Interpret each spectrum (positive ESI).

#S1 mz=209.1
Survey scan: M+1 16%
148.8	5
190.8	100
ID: Tentative composition C12H17O3+. The call may need more than this one scan. tR 611 s. Collision energy 35.

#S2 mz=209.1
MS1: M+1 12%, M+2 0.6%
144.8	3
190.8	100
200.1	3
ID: Tentative composition C12H17O3+. The call may need more than this one scan. tR 614 s. Collision energy 35.

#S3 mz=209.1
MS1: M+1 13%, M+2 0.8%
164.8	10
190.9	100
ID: Tentative composition C12H17O3+. The call may need more than this one scan. tR 616 s. Collision energy 35.

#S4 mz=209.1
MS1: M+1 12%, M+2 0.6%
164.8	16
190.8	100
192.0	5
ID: Tentative composition C12H17O3+. The call may need more than this one scan. tR 623 s. Collision energy 35.

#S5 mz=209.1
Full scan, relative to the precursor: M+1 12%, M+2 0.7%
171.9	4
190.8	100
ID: Tentative composition C12H17O3+. The call may need more than this one scan. tR 653 s. Collision energy 35.

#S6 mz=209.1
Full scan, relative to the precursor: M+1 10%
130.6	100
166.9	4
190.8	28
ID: Tentative composition C12H17O3+. The call may need more than this one scan. tR 655 s. Collision energy 35.

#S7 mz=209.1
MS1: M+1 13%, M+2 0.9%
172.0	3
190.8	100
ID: Tentative composition C12H17O3+. The call may need more than this one scan. tR 659 s. Collision energy 35.

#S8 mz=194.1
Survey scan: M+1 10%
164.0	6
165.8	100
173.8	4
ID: Tentative composition C10H12NO3+. The call may need more than this one scan. tR 844 s. Collision energy 35.

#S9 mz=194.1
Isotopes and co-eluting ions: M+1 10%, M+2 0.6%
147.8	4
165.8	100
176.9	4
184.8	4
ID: Tentative composition C10H12NO3+. The call may need more than this one scan. tR 890 s. Collision energy 35.

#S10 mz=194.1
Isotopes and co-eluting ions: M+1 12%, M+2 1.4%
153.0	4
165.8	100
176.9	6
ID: Tentative composition C10H12NO3+. The call may need more than this one scan. tR 985 s. Collision energy 35.

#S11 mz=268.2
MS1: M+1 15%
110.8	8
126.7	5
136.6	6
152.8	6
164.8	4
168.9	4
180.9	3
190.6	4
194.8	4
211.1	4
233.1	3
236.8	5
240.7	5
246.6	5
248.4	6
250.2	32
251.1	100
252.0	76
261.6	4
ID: Tentative composition C14H26N3O2+. The call may need more than this one scan. tR 1005 s. Collision energy 35.

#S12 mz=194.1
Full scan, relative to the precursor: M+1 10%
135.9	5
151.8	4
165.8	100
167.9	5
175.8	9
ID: Tentative composition C10H12NO3+. The call may need more than this one scan. tR 1029 s. Collision energy 35.

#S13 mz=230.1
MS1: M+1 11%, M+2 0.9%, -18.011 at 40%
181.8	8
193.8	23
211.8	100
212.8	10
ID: Tentative composition C10H16NO5+. The call may need more than this one scan. tR 1048 s. Collision energy 35.

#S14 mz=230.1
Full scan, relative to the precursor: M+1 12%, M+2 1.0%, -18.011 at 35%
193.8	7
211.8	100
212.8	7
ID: Tentative composition C10H16NO5+. The call may need more than this one scan. tR 1081 s. Collision energy 35.

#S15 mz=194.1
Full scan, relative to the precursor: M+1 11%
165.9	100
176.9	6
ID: Tentative composition C10H12NO3+. The call may need more than this one scan. tR 1142 s. Collision energy 35.

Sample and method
Study organism: Solanum lycopersicum
Mass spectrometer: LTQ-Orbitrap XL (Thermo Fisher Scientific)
This injection: cultivar: Micro-Tom; tissue: fruit; dev stage: stage 1 fruit; organism: Solanum lycopersicum; ecotype: Micro-Tom
Project: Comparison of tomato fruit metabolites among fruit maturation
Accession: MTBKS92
